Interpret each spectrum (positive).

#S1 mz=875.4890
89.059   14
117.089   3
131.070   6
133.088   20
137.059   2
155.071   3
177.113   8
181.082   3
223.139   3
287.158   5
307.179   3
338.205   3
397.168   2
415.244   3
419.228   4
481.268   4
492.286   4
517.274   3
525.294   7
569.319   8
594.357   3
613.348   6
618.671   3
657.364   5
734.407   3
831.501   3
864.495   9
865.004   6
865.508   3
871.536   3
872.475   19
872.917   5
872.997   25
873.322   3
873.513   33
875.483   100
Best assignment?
Small ions: 155.071 C8H11O3+, 131.070 C6H11O3+. RT = 3.6 min

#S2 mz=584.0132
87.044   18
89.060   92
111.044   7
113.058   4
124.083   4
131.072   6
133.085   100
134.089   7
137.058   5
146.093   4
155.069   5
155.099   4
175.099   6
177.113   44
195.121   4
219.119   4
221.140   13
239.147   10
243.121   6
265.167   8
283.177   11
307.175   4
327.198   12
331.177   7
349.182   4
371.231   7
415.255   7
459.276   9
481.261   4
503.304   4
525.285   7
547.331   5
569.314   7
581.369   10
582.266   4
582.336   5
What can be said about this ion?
Small ions: 111.044 C6H7O2+, 89.060 C4H9O2+, 87.044 C4H7O2+. RT = 3.6 min

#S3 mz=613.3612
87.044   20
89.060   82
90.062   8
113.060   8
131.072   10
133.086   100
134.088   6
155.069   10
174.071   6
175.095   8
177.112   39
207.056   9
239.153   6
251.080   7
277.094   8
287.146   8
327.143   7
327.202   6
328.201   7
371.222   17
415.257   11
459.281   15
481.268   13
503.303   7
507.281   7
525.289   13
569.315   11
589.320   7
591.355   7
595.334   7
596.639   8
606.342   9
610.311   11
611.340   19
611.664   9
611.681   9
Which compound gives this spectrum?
Small ions: 133.086 C6H13O3+, 113.060 C6H9O2+, 89.060 C4H9O2+, 87.044 C4H7O2+. RT = 3.6 min

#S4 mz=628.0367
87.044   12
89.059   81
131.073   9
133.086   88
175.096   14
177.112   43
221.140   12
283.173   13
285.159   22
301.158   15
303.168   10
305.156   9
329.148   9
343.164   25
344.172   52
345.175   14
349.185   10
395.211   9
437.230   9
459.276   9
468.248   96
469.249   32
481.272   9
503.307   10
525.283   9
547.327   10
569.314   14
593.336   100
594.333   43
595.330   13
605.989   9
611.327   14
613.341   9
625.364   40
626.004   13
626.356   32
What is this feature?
Small ions: 133.086 C6H13O3+, 89.059 C4H9O2+, 87.044 C4H7O2+. RT = 3.6 min

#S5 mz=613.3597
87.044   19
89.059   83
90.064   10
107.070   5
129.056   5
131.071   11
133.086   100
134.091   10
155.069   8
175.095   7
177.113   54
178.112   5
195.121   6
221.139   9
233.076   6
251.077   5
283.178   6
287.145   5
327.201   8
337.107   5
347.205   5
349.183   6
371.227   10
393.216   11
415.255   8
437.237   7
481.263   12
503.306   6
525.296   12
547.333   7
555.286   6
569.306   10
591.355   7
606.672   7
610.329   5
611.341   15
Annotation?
Small ions: 133.086 C6H13O3+, 89.059 C4H9O2+, 87.044 C4H7O2+. RT = 3.6 min

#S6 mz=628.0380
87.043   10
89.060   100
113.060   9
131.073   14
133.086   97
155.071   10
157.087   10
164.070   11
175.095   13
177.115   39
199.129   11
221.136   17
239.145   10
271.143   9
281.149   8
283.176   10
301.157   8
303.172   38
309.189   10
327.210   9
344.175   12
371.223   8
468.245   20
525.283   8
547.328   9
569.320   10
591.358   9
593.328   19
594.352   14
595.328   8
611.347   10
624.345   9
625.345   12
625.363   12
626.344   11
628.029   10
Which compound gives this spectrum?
Small ions: 155.071 C8H11O3+, 113.060 C6H9O2+, 89.060 C4H9O2+, 87.043 C4H7O2+. RT = 3.6 min

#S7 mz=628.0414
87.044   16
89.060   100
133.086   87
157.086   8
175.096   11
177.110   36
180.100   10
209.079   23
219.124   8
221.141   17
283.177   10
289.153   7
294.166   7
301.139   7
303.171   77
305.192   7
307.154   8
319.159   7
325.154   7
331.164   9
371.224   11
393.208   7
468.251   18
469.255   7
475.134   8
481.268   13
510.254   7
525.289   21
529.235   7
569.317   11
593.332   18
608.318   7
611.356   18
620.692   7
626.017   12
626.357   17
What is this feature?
Small ions: 157.086 C8H13O3+, 133.086 C6H13O3+, 89.060 C4H9O2+, 87.044 C4H7O2+. RT = 3.6 min

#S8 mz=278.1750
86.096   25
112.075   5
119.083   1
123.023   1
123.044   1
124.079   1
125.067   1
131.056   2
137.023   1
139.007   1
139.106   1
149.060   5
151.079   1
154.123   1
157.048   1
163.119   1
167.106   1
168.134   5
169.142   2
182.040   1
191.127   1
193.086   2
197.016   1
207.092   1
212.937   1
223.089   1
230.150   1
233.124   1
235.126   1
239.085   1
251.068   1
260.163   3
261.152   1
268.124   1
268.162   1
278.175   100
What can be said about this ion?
Likely O=C(CCCCc1ccc(O)c(O)c1)N1CCCCC1 (C16H23NO3, [M+H]+). Class: Piperidines. RT = 3.7 min.
Chance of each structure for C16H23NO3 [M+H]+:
O=C(CCCCc1ccc(O)c(O)c1)N1CCCCC1, p=0.74
something else, p=0.26
Peak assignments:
278.175: C16H24NO3+ (precursor)
260.163: C16H22NO2+
193.086: C11H13O3+
167.106: C10H15O2+
149.060: C9H9O2+
123.044: C7H7O2+
112.075: C6H10NO+
86.096: C5H12N+

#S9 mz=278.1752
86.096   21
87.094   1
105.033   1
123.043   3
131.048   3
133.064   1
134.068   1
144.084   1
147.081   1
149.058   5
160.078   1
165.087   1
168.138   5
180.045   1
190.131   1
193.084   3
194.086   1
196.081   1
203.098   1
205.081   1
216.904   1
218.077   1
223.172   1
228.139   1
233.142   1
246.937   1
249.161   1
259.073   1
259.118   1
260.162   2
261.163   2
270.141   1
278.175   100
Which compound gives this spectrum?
C16H24NO3+; most likely C16H23NO3 as [M+H]+. No structure assigned. A better scan would help confirm this. RT = 3.7 min.
Chance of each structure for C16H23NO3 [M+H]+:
O=C(CCCCc1ccc(O)c(O)c1)N1CCCCC1, p=0.17
something else, p=0.83
Peak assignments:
278.175: C16H24NO3+ (precursor)
168.138: C10H18NO+
147.081: C10H11O+
131.048: C9H7O+
123.043: C7H7O2+
86.096: C5H12N+

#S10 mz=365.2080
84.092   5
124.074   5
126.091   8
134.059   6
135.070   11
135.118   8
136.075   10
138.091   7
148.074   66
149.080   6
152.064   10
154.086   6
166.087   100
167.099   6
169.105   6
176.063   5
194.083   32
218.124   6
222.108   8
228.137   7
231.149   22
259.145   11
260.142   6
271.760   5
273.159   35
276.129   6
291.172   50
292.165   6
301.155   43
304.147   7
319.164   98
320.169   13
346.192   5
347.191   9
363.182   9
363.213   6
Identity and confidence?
Ion formula probably C19H29N2O5+. RT = 3.7 min.
Peak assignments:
319.164: C17H23N2O4+
301.155: C17H21N2O3+
273.159: C16H21N2O2+
259.145: C15H19N2O2+
231.149: C14H19N2O+
228.137: C15H18NO+
194.083: C13H10N2+•
154.086: C8H12NO2+
138.091: C8H12NO+
136.075: C8H10NO+
134.059: C8H8NO+
126.091: C7H12NO+

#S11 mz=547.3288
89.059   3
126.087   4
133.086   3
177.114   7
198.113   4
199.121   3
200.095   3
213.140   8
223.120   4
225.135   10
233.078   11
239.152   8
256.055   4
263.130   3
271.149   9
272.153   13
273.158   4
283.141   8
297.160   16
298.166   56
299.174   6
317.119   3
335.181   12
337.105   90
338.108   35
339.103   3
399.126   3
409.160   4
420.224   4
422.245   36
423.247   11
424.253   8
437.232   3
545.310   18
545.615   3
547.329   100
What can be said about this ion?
Ion formula probably C32H43N4O4+. A better scan would help confirm this. RT = 3.7 min.
Peak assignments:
547.329: C32H43N4O4+ (precursor)
337.105: C18H15N3O4+•
299.174: C18H23N2O2+
297.160: C18H21N2O2+
271.149: C21H19+
233.078: C11H11N3O3+•
225.135: C10H17N4O2+

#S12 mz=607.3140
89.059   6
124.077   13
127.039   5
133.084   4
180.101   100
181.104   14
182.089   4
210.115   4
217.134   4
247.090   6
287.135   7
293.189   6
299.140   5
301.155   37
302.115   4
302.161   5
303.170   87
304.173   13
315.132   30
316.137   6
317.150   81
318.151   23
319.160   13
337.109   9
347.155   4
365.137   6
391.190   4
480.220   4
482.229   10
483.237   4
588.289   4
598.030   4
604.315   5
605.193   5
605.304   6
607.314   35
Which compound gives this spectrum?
C33H43N4O7+; most likely C33H42N4O7 as [M+H]+. No structure assigned. Class: Tetrapyrroles and derivatives. RT = 3.7 min.
Peak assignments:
607.314: C33H43N4O7+ (precursor)
483.237: C28H35O7+
319.160: C12H23N4O6+
317.150: C17H21N2O4+
315.132: C17H19N2O4+
303.170: C17H23N2O3+
301.155: C17H21N2O3+
299.140: C17H19N2O3+
293.189: C21H25O+
287.135: C11H19N4O5+
180.101: C10H14NO2+
127.039: C6H7O3+

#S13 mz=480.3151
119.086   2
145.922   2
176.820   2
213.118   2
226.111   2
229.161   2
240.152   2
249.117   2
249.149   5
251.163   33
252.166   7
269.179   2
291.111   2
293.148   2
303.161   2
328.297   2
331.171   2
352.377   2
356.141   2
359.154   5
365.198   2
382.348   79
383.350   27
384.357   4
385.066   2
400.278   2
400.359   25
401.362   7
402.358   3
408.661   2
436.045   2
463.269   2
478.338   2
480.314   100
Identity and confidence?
Ion formula probably C27H46NO4S+. A better scan would help confirm this. RT = 3.7 min.
Peak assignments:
480.314: C27H46NO4S+ (precursor)
400.359: C27H46NO+
382.348: C27H44N+
251.163: C15H23O3+
249.149: C15H21O3+

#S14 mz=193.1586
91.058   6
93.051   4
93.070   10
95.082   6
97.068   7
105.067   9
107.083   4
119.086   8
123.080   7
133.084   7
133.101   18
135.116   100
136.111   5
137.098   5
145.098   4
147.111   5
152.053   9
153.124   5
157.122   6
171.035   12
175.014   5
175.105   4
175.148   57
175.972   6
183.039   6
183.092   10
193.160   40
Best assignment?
Ion formula C13H21O+; adduct and structure open. A better scan would help confirm this. RT = 3.7 min

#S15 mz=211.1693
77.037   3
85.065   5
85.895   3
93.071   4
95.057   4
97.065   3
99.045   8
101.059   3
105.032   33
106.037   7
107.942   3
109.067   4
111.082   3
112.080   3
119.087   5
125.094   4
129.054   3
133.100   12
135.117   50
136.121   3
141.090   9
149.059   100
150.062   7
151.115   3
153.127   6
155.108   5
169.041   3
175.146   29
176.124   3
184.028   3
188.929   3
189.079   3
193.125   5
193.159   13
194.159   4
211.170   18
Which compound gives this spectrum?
Ion formula C13H23O2+; adduct and structure open. A better scan would help confirm this. RT = 3.8 min

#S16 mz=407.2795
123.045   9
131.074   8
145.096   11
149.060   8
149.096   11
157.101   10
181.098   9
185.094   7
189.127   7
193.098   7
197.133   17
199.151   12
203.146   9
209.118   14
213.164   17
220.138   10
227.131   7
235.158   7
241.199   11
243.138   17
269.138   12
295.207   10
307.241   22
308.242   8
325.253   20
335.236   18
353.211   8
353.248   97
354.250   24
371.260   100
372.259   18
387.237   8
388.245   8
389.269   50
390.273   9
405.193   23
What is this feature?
Ion formula C24H39O5+; adduct and structure open. Class: Steroids and steroid derivatives. A better scan would help confirm this. RT = 3.8 min.
Chance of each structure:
3-alpha-7-beta-12-keto, CC(CCC(=O)O)C1CCC2C3C(O)CC4CC(O)CCC4(C)C3CC(=O)C12C as [M+H]+, p=0.07
3alpha,12beta-Dihydroxy-11-oxo-5beta-cholan-24-oic Acid, CC(CCC(=O)O)C1CCC2C3CCC4CC(O)CCC4(C)C3C(=O)C(O)C12C as [M+H]+, p=0.07
CC(CCC(=O)O)C1CCC2C3C(O)C(O)C4CC(O)CCC4(C)C3CC(O)C12C as [M+H-H2O]+, p=0.03
7-Ketodeoxycholic acid, CC(CCC(=O)O)C1CCC2C3C(=O)CC4CC(O)CCC4(C)C3CC(O)C12C as [M+H]+, p=0.03
something else, p=0.80
Peak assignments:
389.269: C24H37O4+
353.248: C24H33O2+
335.236: C24H31O+
325.253: C23H33O+
307.241: C23H31+
269.138: C14H21O5+
213.164: C16H21+
209.118: C12H17O3+
189.127: C13H17O+
157.101: C12H13+
149.096: C10H13O+
149.060: C9H9O2+

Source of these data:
Sample origin: Homo sapiens
Mass spectrometer: maXis
Preparation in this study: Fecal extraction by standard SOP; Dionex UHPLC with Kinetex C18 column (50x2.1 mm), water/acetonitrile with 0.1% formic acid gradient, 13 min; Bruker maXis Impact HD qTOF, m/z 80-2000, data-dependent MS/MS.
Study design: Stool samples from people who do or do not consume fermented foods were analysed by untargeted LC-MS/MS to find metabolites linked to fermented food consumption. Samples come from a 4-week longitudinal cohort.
Run details: material: feces
Title: Danone fermentation study
